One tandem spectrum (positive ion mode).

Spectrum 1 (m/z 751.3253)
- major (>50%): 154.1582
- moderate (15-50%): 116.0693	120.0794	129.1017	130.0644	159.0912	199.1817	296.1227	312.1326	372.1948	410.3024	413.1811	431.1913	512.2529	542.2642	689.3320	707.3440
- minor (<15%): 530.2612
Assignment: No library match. Formula: undetermined. Fragments with one fitting formula: 154.1582 C10H20N+, 116.0693 C5H10NO2+. tR 445 s.

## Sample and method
Species: Photorhabdus or Xenorhabdus
Mass spectrometer: impact
Preparation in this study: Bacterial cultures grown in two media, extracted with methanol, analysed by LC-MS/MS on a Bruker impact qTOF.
Run details: method: Bruker impact qTOF LC-MS/MS; extract: methanol; material: bacterial culture extract
Title: PhotoXeno Thai screen
Accession: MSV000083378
